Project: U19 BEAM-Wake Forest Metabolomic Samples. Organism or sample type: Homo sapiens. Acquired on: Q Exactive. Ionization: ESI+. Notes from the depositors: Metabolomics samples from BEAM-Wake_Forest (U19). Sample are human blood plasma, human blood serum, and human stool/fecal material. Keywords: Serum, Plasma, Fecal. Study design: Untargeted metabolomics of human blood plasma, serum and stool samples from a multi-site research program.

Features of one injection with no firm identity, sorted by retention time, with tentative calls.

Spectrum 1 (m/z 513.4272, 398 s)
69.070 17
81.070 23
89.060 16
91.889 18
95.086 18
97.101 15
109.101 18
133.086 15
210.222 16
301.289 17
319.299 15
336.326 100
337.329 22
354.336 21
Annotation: Best ion formula, uncertain: C29H57N2O5+.
Ranked candidates for C29H53NO5 [M+NH4]+: Orlistat, CCCCCCCCCCCC(CC1OC(=O)C1CCCCCC)OC(=O)C(CC(C)C)NC=O (0.21) | CCCCCCCCCC(CC1OC(=O)C1CCCCCCCC)OC(=O)C(CC(C)C)NC=O (0.04) | something else (0.75)
Annotated peaks: 354.336 C22H44NO2+ | 336.326 C22H42NO+ | 319.299 C22H39O+ | 210.222 C14H28N+ | 109.101 C8H13+ | 97.101 C7H13+ | 95.086 C7H11+ | 81.070 C6H9+ | 69.070 C5H9+

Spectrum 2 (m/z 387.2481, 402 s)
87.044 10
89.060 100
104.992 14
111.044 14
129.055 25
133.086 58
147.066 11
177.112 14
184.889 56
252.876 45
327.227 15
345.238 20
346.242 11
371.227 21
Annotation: Neutral losses: C2H2O to 345.238, C2H4O2 to 327.227. By mass alone: 147.066 C6H11O4+, 133.086 C6H13O3+, 129.055 C6H9O3+, 111.044 C6H7O2+, 89.060 C4H9O2+, 87.044 C4H7O2+. Often a marker: 133.086 (polyethylene glycol unit), 89.060 (polyethylene glycol unit); isomers are possible.

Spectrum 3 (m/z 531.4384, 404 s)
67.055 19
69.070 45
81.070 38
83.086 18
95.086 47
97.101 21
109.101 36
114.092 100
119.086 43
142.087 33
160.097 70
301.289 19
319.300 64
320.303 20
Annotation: By mass alone: 160.097 C7H14NO3+, 142.087 C7H12NO2+, 119.086 C9H11+, 114.092 C6H12NO+, 109.101 C8H13+, 97.101 C7H13+, 95.086 C7H11+, 83.086 C6H11+, 81.070 C6H9+, 69.070 C5H9+, 67.055 C5H7+.

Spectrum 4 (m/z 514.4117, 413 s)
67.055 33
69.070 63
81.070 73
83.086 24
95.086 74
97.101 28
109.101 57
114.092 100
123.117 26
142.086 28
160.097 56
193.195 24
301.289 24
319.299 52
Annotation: Tentative formulas, best first: C29H56NO6+ (93% of fragment height). By mass alone: 160.097 C7H14NO3+, 142.086 C7H12NO2+, 123.117 C9H15+, 114.092 C6H12NO+, 109.101 C8H13+, 97.101 C7H13+, 95.086 C7H11+, 83.086 C6H11+, 81.070 C6H9+, 69.070 C5H9+, 67.055 C5H7+.

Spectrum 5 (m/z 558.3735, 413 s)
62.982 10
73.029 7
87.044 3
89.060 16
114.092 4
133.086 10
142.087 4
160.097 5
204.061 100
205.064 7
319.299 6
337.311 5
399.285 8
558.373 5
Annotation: By mass alone: 133.086 C6H13O3+, 89.060 C4H9O2+, 73.029 C3H5O2+. Often a marker: 89.060 (polyethylene glycol unit); isomers are possible.

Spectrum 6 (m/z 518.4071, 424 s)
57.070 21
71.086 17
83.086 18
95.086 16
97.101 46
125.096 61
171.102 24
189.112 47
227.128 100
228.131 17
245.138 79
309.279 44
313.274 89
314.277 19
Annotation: Best ion formula, uncertain: C28H56NO7+.
Annotated peaks: 313.274 C19H37O3+ | 309.279 C20H37O2+ | 245.138 C12H21O5+ | 227.128 C12H19O4+ | 189.112 C9H17O4+ | 171.102 C9H15O3+ | 125.096 C8H13O+ | 97.101 C7H13+ | 95.086 C7H11+ | 83.086 C6H11+ | 71.086 C5H11+ | 57.070 C4H9+

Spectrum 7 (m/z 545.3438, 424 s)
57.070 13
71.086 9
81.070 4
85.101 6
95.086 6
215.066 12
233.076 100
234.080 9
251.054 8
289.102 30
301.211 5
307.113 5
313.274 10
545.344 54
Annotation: By mass alone: 95.086 C7H11+, 85.101 C6H13+, 71.086 C5H11+, 57.070 C4H9+.

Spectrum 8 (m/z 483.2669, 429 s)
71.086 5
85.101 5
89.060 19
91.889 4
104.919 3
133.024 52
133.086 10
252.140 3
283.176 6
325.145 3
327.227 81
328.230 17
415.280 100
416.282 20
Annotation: By mass alone: 133.086 C6H13O3+, 89.060 C4H9O2+, 85.101 C6H13+. Often a marker: 89.060 (polyethylene glycol unit); isomers are possible.
